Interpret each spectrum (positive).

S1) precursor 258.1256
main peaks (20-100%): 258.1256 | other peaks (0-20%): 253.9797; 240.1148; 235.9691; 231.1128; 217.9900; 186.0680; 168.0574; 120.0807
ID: Precursor loses H2O to 240.1148. Low-mass fragments fit 120.0807 C8H10N+. CE 10.

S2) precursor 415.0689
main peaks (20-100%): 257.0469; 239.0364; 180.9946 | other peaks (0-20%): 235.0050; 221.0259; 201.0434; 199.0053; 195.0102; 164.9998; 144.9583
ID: Precursor loses C6H8O6 to 239.0364. Tentative formulas, best first: C15H22NaO8P2+, score 0.21. CE 50.

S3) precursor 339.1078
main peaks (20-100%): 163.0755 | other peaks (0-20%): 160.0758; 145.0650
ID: Best ion formula, uncertain: C16H19O8+. (p = 0.80). CE 30.
Peak formulas, by exact mass: 145.0650 = C10H9O+ | 163.0755 = C10H11O2+

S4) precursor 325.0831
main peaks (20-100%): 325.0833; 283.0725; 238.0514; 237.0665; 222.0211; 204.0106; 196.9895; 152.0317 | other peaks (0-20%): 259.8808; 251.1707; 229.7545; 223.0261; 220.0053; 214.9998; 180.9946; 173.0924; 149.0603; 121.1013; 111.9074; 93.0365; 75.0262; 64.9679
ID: C12H18N2NaO5S+; most likely C12H18N2O5S as [M+Na]+. No structure assigned. CE 30.

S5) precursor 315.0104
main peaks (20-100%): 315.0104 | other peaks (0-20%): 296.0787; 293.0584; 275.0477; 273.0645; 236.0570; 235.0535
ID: Precursor loses SO3 to 235.0535. Tentative formulas, best first: C11H11N2O5S2+, score 0.28. CE 10.

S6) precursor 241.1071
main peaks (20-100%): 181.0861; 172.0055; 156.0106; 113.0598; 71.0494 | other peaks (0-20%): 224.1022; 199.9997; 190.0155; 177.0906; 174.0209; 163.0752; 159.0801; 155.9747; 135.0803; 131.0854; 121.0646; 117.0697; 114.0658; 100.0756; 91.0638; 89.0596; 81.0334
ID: C12H17O5+; most likely C12H16O5 as [M+H]+. No structure assigned. Much of the strong signal is not assigned to this ion. CE 30.

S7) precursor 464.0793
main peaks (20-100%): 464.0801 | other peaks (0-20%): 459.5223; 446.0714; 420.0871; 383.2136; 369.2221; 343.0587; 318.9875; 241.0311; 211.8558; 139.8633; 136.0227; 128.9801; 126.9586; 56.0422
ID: Best ion formula, uncertain: C16H22N3O9S2+. This scan alone may not settle the call. CE 10.

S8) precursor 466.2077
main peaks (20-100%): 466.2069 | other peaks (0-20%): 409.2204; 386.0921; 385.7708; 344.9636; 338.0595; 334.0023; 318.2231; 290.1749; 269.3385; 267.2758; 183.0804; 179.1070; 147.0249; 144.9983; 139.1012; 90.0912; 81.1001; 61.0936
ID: Best ion formula, uncertain: C23H32NO9+. (p = 0.54). CE 10.
Peak formulas, by exact mass: 90.0912 = C4H12NO+ | 144.9983 = CH5O8+ | 179.1070 = C11H15O2+ | 183.0804 = C13H11O+ | 290.1749 = C17H24NO3+ | 466.2069 = precursor

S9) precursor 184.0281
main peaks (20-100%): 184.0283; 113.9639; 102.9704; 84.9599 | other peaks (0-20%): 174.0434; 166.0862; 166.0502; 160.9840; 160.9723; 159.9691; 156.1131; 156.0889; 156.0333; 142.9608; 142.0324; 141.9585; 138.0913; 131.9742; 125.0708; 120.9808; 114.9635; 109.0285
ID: Reads as inorganic or metal-containing ion. (p = 0.80). CE 15.

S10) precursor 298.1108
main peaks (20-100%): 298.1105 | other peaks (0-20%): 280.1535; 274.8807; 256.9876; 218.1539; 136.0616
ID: C14H20NO4S+; most likely C14H19NO4S as [M+H]+. No structure assigned. Class: Organic sulfuric acids and derivatives. (p = 0.90). CE 15.
Peak formulas, by exact mass: 136.0616 = C4H10NO4+ | 218.1539 = C14H20NO+ (loss of SO3) | 298.1105 = precursor

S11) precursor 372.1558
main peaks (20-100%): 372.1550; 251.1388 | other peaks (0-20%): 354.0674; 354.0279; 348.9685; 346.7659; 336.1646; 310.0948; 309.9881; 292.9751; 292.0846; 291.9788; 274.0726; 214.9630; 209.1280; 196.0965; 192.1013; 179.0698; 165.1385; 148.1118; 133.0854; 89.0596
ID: Best ion formula, uncertain: C19H22N3O5+. (p = 0.66). CE 15.
Peak formulas, by exact mass: 148.1118 = C10H14N+ | 165.1385 = C10H17N2+ | 179.0698 = C10H11O3+ | 192.1013 = C11H14NO2+ | 196.0965 = C10H14NO3+ | 209.1280 = C11H17N2O2+ | 251.1388 = C13H19N2O3+ | 292.0846 = C17H12N2O3+• | 310.0948 = C17H14N2O4+• | 372.1550 = precursor

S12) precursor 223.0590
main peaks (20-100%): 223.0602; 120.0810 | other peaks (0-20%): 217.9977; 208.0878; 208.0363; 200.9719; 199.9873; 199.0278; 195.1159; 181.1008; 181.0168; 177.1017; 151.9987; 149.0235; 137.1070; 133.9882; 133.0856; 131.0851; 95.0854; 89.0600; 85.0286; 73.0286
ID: Low-mass fragments fit 95.0854 C7H11+, 89.0600 C4H9O2+, 85.0286 C4H5O2+, 73.0286 C3H5O2+. CE 20.

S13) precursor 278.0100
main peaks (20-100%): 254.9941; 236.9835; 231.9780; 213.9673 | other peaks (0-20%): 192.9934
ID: Reads as inorganic or metal-containing ion. (p = 0.80). CE 20.

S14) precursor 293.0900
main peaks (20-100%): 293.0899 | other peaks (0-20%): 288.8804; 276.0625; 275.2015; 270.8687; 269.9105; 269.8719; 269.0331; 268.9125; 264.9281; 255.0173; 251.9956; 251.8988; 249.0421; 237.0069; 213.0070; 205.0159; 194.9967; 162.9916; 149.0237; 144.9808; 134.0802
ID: Precursor loses NH3 to 276.0625. CE 20.

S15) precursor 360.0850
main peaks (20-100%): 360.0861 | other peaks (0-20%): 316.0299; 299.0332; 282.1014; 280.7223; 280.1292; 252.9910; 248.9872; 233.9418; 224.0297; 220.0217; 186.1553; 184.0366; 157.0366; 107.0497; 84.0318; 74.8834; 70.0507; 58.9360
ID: Precursor loses SO3 to 280.1292. Low-mass fragments fit 107.0497 C7H7O+. CE 20.

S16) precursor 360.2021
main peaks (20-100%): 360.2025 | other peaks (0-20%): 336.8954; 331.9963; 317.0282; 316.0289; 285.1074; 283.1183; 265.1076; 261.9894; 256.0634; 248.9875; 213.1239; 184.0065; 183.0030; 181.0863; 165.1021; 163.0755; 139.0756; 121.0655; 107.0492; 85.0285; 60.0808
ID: Low-mass fragments fit 165.1021 C9H13N2O+, 139.0756 C8H11O2+, 107.0492 C7H7O+, 85.0285 C4H5O2+, 60.0808 C3H10N+. CE 20.

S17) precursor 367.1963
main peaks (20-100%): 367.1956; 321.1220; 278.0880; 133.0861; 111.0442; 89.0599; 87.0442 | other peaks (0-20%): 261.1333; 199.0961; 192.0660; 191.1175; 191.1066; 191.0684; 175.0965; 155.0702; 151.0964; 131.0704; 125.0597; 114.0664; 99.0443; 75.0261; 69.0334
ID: Low-mass fragments fit 155.0702 C8H11O3+, 151.0964 C6H15O4+, 133.0861 C6H13O3+, 131.0704 C6H11O3+, 125.0597 C7H9O2+, 114.0664 C4H8N3O+, 111.0442 C6H7O2+, 99.0443 C5H7O2+, 89.0599 C4H9O2+, 87.0442 C4H7O2+, 69.0334 C4H5O+. CE 20.

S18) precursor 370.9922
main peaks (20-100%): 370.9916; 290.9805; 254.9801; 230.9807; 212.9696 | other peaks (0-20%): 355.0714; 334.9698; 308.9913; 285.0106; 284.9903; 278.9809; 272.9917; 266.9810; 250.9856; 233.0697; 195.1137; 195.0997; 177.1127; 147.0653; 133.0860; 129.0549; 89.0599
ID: Reads as inorganic or metal-containing ion. (p = 0.80). CE 20.

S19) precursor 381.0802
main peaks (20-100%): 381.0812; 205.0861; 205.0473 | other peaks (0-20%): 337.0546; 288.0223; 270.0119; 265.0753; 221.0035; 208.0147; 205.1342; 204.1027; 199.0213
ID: Precursor loses C6H8O6 to 205.0473. CE 20.

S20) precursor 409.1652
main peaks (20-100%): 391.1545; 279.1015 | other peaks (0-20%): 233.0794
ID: Precursor loses H2O to 391.1545. CE 20.

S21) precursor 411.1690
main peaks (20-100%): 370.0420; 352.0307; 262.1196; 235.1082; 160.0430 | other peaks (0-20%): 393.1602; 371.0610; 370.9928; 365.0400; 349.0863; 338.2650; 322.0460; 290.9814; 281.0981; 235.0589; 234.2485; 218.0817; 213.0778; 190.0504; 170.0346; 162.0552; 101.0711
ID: C18H27N4O5S+; most likely C18H26N4O5S as [M+H]+. No structure assigned. (p = 0.89). CE 20.
Candidates for C18H26N4O5S [M+H]+, with the chance of each: 0.15 CCNC(=O)C(NC(=O)C(N)c1ccc(O)cc1)C1NC(C(=O)O)C(C)(C)S1 (in silico) | 0.85 none of these
Peak formulas, by exact mass: 101.0711 = C4H9N2O+ | 160.0430 = C6H10NO2S+ | 162.0552 = C9H8NO2+ | 190.0504 = C10H8NO3+ | 213.0778 = C11H9N4O+ | 218.0817 = C12H12NO3+ | 235.1082 = C12H15N2O3+ | 262.1196 = C13H16N3O3+ | 281.0981 = C16H15N3S+• | 393.1602 = C18H25N4O4S+ (loss of H2O)

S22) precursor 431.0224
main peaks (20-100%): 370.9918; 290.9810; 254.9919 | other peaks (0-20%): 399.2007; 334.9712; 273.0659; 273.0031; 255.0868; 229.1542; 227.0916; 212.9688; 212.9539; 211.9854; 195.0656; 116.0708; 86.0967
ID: Low-mass fragments fit 116.0708 C5H10NO2+, 86.0967 C5H12N+. CE 20.

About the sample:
Source given for the study: Homo sapiens
Dataset: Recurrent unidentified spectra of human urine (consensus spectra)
